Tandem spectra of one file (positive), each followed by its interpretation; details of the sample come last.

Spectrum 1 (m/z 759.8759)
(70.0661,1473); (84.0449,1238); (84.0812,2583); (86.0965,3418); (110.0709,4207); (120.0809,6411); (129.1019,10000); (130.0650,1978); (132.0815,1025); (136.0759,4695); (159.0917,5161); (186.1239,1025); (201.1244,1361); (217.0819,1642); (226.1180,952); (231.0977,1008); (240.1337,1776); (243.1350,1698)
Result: Fragments with one fitting formula: 159.0917 C10H11N2+, 136.0759 C8H10NO+, 130.0650 C9H8N+, 110.0709 C5H8N3+, 86.0965 C5H12N+, 84.0812 C5H10N+. Commonly read as 159.0917 (tryptophan immonium), 136.0759 (tyrosine immonium), 130.0650 (indole methylene), though other structures fit. Observed at 5.4 min.

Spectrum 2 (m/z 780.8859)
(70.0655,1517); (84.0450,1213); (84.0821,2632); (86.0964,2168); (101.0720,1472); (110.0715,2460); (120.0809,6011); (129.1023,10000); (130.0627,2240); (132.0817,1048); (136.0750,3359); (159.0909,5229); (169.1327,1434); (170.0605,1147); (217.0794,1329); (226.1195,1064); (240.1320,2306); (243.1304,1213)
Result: Fragments with one fitting formula: 159.0909 C10H11N2+, 136.0750 C8H10NO+, 110.0715 C5H8N3+, 86.0964 C5H12N+, 70.0655 C4H8N+. Commonly read as 159.0909 (tryptophan immonium), 136.0750 (tyrosine immonium), 110.0715 (histidine immonium), though other structures fit. Observed at 5.4 min.

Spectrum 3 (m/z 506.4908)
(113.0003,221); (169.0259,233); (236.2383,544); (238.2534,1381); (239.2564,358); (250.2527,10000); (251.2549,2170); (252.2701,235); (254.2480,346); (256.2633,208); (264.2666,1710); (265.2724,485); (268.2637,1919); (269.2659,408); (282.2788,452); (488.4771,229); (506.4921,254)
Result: Likely formula C33H65NO3 ([M+H-H2O]+, ion C33H64NO2+). Likely class: Sphingolipids. This scan alone may not settle the call. Observed at 9.3 min.
Assigned peaks: 238.2534 = C16H32N+; 250.2527 = C17H32N+; 268.2637 = C17H34NO+; 282.2788 = C18H36NO+; 506.4921 = C33H64NO2+ (precursor)

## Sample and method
Organism: Homo sapiens
Acquired on: impact
Study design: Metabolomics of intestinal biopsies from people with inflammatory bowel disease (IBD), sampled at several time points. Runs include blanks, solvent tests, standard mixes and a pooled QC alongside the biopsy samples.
Material: intestinal biopsy
Clinical group: inflammatory bowel disease
